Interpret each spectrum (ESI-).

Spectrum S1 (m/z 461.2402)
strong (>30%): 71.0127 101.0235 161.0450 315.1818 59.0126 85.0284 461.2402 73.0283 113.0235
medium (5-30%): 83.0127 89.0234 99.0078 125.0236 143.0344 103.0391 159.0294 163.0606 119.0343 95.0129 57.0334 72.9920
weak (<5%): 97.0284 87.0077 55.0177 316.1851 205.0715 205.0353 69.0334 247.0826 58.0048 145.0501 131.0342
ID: Ranked ion formulas (unconfirmed): C23H33N4O6- 0.25. Precursor loses C6H10O4 to 315.1818. Energy setting: 27.5.

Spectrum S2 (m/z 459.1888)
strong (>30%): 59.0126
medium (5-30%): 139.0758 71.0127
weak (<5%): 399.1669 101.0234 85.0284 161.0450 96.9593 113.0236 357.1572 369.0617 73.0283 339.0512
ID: Ranked ion formulas (unconfirmed): C22H27N4O7- 0.08. Energy setting: 27.5.

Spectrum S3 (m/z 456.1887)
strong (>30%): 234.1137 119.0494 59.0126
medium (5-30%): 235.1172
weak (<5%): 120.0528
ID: Ion formula probably C22H26N5O6-. Energy setting: 27.5.
Assigned peaks: m/z 119.0494 C8H7O-; m/z 234.1137 C13H16NO3-

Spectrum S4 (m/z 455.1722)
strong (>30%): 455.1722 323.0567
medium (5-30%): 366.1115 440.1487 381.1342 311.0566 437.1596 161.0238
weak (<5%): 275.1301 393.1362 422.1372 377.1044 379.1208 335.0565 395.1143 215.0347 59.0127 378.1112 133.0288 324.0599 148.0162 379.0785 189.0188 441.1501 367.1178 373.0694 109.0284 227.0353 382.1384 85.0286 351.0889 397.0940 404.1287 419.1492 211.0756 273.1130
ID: Ion formula probably C25H27O8-. Energy setting: 27.5.
Assigned peaks: m/z 133.0288 C8H5O2-; m/z 161.0238 C9H5O3-; m/z 215.0347 C12H7O4-; m/z 227.0353 C13H7O4-; m/z 275.1301 C16H19O4-; m/z 311.0566 C17H11O6-; m/z 323.0567 C18H11O6-; m/z 366.1115 C21H18O6-•; m/z 377.1044 C22H17O6- (loss of C3H10O2); m/z 381.1342 C22H21O6- (loss of C3H6O2); m/z 393.1362 C23H21O6- (loss of C2H6O2); m/z 395.1143 C22H19O7- (loss of C3H8O); m/z 422.1372 C24H22O7-•; m/z 437.1596 C25H25O7- (loss of H2O); m/z 440.1487 C24H24O8-•; m/z 455.1722 precursor

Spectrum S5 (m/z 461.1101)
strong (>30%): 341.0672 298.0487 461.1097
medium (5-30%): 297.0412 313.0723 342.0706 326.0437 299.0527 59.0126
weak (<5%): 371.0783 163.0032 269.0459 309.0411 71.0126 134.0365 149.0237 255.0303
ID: Likely Swertiajaponin, COc1cc2oc(-c3ccc(O)c(O)c3)cc(=O)c2c(O)c1C1OC(CO)C(O)C(O)C1O or a close isomer (C22H22O11, [M-H]-). Likely class: Flavonoids. Energy setting: 27.5.
Assigned peaks: m/z 297.0412 C16H9O6-; m/z 298.0487 C16H10O6-•; m/z 313.0723 C17H13O6-; m/z 341.0672 C18H13O7-; m/z 461.1097 precursor

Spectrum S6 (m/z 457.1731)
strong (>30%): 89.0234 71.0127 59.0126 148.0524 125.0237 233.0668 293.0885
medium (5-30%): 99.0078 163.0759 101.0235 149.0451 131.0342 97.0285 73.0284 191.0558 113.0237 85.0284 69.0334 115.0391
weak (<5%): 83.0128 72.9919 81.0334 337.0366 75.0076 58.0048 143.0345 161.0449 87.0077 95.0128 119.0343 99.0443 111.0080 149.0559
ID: Ranked ion formulas (unconfirmed): C22H25N4O7- 0.14. Energy setting: 27.5.

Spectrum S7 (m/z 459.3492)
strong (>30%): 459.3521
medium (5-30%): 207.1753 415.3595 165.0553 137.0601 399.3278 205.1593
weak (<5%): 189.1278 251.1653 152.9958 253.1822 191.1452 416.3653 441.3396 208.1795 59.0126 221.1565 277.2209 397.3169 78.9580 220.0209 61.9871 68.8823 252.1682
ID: Ranked ion formulas (unconfirmed): C29H47O4- 0.82. Top candidate: [M-H]- of C29H48O4. If C29H47O4-: fragment formulas: 415.3595 C28H47O2-, 399.3278 C27H43O2-, 251.1653 C15H23O3-, 207.1753 C14H23O-, 205.1593 C14H21O-, 191.1452 C13H19O-, 189.1278 C13H17O-, 165.0553 C9H9O3-, 137.0601 C8H9O2-. Precursor loses CO2 to 415.3595, C2H4O2 to 399.3278. Energy setting: 27.5.

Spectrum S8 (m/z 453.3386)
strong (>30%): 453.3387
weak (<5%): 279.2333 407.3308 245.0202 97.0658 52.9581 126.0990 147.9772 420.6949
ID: Ranked ion formulas (unconfirmed): C30H45O3- 0.51. If C30H45O3-: main product ions: 407.3308 C29H43O-, 279.2333 C18H31O2-, 97.0658 C6H9O-. Energy setting: 27.5.

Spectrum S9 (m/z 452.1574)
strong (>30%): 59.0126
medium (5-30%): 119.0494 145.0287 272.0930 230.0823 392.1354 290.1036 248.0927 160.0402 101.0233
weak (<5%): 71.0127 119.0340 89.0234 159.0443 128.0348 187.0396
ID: Ion formula probably C22H22N5O6-. Energy setting: 27.5.
Assigned peaks: m/z 160.0402 C9H6NO2-; m/z 230.0823 C13H12NO3-; m/z 248.0927 C13H14NO4-; m/z 272.0930 C15H14NO4-; m/z 290.1036 C15H16NO5-; m/z 392.1354 C20H18N5O4- (loss of C2H4O2)

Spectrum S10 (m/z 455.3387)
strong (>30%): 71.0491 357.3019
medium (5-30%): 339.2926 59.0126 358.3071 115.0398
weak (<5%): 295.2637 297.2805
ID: Ranked ion formulas (unconfirmed): C27H43N4O2- 0.33. Small ions: 115.0398 C5H7O3-. Energy setting: 27.5.

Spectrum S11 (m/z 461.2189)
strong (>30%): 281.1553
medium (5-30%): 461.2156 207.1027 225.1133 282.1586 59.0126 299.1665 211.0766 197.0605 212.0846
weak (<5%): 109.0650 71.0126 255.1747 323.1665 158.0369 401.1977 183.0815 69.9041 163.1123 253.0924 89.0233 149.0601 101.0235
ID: Ion formula probably C25H33O8-. Energy setting: 27.5.
Assigned peaks: m/z 109.0650 C7H9O-; m/z 197.0605 C13H9O2-; m/z 207.1027 C12H15O3-; m/z 211.0766 C14H11O2-; m/z 225.1133 C12H17O4-; m/z 281.1553 C19H21O2-; m/z 299.1665 C19H23O3-; m/z 461.2156 precursor

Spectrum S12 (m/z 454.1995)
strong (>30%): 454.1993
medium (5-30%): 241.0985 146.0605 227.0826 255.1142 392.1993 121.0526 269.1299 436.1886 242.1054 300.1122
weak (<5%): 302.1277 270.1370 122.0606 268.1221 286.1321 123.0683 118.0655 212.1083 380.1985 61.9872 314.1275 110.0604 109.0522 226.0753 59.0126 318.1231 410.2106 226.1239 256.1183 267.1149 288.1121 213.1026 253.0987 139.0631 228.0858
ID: Precursor loses H2O to 436.1886, C2H2O3 to 380.1985. Small ions: 109.0522 C4H5N4-. Energy setting: 27.5.

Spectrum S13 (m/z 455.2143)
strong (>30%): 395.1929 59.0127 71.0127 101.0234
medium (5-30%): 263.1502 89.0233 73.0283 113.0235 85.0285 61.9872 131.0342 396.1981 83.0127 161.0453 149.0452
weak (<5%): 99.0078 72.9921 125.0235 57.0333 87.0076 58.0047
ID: Ranked ion formulas (unconfirmed): C20H31N4O8- 0.15. Precursor loses C2H4O2 to 395.1929. Energy setting: 27.5.

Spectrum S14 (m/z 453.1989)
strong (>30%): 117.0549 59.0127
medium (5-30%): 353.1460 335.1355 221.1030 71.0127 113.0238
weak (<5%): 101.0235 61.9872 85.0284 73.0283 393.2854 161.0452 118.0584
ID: Ranked ion formulas (unconfirmed): C20H29N4O8- 0.18. Energy setting: 27.5.

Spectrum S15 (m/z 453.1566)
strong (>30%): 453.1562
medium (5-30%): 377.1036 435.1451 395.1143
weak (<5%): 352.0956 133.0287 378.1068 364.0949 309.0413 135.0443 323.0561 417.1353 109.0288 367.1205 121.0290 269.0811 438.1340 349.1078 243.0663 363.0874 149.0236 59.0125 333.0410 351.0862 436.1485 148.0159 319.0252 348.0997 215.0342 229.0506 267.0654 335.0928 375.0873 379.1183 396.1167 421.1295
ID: Ion formula probably C25H25O8-. Energy setting: 27.5.
Assigned peaks: m/z 109.0288 C6H5O2-; m/z 121.0290 C7H5O2-; m/z 133.0287 C8H5O2-; m/z 135.0443 C8H7O2-; m/z 149.0236 C8H5O3-; m/z 243.0663 C14H11O4-; m/z 309.0413 C17H9O6-; m/z 323.0561 C18H11O6-; m/z 349.1078 C21H17O5-; m/z 352.0956 C20H16O6-•; m/z 363.0874 C21H15O6- (loss of C4H10O2); m/z 364.0949 C21H16O6-•; m/z 367.1205 C21H19O6- (loss of C4H6O2); m/z 377.1036 C22H17O6- (loss of C3H8O2); m/z 395.1143 C22H19O7- (loss of C3H6O); m/z 417.1353 C25H21O6- (loss of 2 H2O); m/z 435.1451 C25H23O7- (loss of H2O); m/z 453.1562 precursor

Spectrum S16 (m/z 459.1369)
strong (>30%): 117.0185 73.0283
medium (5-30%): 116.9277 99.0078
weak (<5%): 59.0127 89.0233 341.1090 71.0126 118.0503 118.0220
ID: Ranked ion formulas (unconfirmed): C17H23N4O11- 0.47. Energy setting: 27.5.

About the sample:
Study organism: Ormosia hosiei
Instrument: Q Exactive
Title: Reference metabolome of Ormosia hosiei, several tissues, redundant spectra removed
